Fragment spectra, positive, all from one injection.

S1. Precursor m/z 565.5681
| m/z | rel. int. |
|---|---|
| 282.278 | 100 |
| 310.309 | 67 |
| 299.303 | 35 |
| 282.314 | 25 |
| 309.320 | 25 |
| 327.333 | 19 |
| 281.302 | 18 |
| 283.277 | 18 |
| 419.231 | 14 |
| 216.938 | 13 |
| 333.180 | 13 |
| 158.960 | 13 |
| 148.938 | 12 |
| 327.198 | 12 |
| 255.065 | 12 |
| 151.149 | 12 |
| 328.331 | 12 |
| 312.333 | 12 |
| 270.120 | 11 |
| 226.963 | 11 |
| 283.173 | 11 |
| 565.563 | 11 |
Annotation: Tentative composition C36H73N2O2+. RT 633 s.

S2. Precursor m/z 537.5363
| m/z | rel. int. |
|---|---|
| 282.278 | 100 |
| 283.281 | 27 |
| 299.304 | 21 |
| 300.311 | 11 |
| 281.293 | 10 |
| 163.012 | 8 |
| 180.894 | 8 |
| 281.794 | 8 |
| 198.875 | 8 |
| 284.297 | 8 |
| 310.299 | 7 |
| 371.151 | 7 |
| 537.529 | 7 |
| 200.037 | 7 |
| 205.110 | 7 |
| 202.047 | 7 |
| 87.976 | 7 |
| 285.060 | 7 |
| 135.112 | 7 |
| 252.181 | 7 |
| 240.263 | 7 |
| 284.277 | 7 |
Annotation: Tentative composition C34H69N2O2+. RT 602 s.
Structure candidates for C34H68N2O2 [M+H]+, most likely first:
N-[2-(hexadecanoylamino)ethyl]hexadecanamide, CCCCCCCCCCCCCCCC(=O)NCCNC(=O)CCCCCCCCCCCCCCC: 31%
other: 69%
Peak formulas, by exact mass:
135.112: C5H15N2O2+
281.293: C18H37N2+
282.278: C18H36NO+
299.304: C18H39N2O+

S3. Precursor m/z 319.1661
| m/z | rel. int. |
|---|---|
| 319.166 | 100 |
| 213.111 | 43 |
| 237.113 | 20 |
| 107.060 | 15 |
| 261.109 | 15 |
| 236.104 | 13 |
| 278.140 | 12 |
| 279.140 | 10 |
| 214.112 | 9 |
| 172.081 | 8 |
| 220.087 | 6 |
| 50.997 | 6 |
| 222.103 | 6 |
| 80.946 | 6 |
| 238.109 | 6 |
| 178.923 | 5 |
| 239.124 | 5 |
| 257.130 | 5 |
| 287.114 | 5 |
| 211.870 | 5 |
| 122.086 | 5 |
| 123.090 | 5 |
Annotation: Tentative composition C18H19N6+. A better scan would help confirm this. RT 768 s.

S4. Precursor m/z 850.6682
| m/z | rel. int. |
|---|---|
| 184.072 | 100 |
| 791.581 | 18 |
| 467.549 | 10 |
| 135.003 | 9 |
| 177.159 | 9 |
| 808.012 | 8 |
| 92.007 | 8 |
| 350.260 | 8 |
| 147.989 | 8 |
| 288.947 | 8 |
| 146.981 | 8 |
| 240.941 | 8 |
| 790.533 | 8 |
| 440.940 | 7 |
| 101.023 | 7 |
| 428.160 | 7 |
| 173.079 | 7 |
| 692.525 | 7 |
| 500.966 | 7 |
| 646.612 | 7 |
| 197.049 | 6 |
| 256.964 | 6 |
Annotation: Probably PC O-42:5, C50H92NO7P, as [M+H]+. RT 510 s.
Peak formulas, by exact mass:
101.023: C4H5O3+
184.072: C5H15NO4P+
646.612: C42H80NO3+

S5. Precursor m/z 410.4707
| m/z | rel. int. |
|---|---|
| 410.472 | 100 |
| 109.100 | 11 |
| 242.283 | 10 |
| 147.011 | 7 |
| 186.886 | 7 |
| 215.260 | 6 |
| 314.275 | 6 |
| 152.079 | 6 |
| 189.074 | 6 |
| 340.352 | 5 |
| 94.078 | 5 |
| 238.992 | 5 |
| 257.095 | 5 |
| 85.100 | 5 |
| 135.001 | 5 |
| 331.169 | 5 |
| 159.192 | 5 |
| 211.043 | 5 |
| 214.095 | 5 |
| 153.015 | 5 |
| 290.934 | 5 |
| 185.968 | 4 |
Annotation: Tentative composition C28H60N+. RT 563 s.

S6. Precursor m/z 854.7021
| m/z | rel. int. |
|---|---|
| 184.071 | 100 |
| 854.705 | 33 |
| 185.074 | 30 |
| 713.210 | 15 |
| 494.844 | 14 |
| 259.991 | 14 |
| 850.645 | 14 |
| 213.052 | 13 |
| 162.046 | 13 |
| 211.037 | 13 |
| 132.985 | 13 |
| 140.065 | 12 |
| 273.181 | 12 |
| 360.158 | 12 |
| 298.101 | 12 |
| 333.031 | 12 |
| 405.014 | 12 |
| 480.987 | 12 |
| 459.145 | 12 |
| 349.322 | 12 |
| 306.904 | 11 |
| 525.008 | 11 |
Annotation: Tentative composition C50H97NO7P+. A better scan would help confirm this. RT 469 s.

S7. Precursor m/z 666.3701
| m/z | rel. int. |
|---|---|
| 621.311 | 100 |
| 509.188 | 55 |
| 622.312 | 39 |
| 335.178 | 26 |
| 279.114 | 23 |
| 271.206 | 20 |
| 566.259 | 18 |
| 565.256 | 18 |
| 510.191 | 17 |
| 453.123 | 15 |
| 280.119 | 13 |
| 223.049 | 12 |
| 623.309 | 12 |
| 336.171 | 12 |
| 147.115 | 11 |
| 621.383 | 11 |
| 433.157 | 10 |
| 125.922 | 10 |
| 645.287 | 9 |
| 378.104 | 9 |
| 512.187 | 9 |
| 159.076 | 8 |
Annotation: Neutral losses: C2H7N to 621.311. Low-mass fragments fit 159.076 C6H11N2O3+. RT 557 s.

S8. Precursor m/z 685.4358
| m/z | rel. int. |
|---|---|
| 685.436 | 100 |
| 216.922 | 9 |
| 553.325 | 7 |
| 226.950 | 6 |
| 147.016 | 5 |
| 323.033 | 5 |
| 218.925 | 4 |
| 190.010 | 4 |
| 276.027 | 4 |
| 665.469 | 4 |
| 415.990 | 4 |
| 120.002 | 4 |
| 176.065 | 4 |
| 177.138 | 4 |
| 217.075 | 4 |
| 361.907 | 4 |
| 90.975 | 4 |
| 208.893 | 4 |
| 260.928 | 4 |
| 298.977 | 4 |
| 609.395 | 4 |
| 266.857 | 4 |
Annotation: Ion formula C42H63NaO4P+; adduct and structure open. Another ion of the same compound would help confirm this. RT 729 s.

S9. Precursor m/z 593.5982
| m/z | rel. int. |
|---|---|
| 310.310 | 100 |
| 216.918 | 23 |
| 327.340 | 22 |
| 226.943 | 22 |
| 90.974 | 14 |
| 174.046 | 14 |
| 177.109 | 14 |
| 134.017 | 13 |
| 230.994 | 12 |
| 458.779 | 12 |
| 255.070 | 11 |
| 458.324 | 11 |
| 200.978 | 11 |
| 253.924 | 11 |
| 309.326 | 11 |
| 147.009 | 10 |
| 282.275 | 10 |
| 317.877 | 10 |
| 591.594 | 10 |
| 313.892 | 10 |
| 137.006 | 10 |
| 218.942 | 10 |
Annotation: Likely formula C38H76N2O2 ([M+H]+, ion C38H77N2O2+). Much of the strong signal is not assigned to this ion. RT 751 s.

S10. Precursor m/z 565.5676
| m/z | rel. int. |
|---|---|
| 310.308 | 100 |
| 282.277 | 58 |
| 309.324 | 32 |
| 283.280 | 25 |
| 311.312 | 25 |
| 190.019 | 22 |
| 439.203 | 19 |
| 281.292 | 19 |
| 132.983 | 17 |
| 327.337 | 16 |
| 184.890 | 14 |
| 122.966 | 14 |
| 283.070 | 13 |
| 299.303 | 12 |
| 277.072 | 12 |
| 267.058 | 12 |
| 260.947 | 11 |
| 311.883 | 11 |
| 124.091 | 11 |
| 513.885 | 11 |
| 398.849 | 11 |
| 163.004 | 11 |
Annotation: Tentative composition C36H73N2O2+. This spectrum alone may not be enough to confirm it. Much of the strong signal is not assigned to this ion. RT 599 s.

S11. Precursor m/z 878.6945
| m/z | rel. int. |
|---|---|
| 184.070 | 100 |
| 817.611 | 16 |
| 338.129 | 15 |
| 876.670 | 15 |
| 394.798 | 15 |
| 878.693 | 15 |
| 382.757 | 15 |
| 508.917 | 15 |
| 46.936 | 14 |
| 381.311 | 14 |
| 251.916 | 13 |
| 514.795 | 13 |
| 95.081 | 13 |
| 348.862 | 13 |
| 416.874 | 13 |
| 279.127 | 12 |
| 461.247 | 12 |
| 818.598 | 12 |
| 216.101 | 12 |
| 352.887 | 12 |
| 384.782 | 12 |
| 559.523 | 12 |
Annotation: Tentative composition C52H97NO7P+. A better scan would help confirm this. Much of the strong signal is not assigned to this ion. RT 521 s.

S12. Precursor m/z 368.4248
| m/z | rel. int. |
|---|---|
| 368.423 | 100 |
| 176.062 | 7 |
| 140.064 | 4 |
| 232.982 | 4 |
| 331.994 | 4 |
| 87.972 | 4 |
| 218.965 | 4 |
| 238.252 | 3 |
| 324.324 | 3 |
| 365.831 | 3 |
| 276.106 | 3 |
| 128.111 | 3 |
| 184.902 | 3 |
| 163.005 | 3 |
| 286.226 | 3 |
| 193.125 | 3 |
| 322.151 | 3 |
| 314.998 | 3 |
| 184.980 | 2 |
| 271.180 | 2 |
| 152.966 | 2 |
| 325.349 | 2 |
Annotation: Tentative composition C25H54N+. RT 632 s.

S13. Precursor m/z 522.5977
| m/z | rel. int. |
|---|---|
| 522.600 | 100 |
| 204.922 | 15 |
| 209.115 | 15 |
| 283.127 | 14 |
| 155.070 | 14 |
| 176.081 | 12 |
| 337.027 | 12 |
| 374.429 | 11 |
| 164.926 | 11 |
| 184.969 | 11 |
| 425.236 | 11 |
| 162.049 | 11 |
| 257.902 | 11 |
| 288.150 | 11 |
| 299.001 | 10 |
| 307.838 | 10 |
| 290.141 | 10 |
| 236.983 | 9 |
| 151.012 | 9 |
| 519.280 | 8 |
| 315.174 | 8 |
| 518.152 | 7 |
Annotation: Tentative composition C36H76N+. Much of the strong signal is not assigned to this ion. RT 492 s.

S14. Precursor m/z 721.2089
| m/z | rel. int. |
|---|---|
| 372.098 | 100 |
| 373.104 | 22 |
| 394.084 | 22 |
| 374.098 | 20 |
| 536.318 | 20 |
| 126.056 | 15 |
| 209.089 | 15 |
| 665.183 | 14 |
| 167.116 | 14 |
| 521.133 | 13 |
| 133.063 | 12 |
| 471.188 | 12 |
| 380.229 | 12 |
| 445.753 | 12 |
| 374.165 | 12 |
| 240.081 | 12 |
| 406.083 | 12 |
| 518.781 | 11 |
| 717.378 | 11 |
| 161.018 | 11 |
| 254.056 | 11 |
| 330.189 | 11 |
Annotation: Tentative composition C32H38N6NaO8S2+. RT 192 s.
Peak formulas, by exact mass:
126.056: C6H8NO2+
133.063: C7H10NaO+
167.116: C7H16N2NaO+

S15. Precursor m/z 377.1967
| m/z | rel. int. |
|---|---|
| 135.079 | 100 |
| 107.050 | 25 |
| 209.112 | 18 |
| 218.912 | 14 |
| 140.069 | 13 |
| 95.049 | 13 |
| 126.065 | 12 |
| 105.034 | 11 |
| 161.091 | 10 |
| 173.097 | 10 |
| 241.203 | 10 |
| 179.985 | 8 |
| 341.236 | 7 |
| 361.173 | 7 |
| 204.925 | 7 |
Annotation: [M+H]+ of C21H28O6, probably Bisphenol A bis(2,3-dihydroxypropyl) ether, CC(C)(c1ccc(OCC(O)CO)cc1)c1ccc(OCC(O)CO)cc1. RT 248 s.

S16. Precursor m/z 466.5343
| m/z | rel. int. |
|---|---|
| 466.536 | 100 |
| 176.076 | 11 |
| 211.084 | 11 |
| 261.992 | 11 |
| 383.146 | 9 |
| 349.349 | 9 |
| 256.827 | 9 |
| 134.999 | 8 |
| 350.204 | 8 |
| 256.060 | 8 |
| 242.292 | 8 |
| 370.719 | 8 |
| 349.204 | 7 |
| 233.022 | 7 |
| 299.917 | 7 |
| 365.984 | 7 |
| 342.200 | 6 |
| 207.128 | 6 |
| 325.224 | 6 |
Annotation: Tentative composition C32H68N+. A better scan would help confirm this. RT 488 s.

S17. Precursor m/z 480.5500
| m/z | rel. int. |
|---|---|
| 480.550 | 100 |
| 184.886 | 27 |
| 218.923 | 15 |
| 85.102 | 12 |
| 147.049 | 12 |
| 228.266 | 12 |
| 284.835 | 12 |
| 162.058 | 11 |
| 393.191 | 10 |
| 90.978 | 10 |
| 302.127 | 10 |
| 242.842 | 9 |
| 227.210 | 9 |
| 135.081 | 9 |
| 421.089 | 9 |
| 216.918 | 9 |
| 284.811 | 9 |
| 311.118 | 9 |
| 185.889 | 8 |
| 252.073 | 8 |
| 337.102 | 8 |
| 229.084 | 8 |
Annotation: Tentative composition C33H70N+. RT 581 s.

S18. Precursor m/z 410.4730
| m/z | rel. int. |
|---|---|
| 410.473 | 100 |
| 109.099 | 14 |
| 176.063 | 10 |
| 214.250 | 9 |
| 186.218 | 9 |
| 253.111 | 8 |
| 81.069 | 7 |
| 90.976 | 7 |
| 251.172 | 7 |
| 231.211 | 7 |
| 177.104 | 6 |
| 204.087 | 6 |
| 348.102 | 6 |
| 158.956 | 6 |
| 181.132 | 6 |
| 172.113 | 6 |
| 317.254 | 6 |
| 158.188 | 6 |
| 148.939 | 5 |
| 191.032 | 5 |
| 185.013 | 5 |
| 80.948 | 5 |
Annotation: Low-mass fragments fit 172.113 C12H14N+, 81.069 C6H9+. RT 565 s.

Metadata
Organism: Homo sapiens
MS platform: maXis
Study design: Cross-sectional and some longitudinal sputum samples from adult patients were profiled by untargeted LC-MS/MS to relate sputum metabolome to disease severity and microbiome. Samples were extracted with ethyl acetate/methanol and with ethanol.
Material: mouth rinse
Method: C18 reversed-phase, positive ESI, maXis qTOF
Dataset: Cross Sectional CF Sputum Samples
Repository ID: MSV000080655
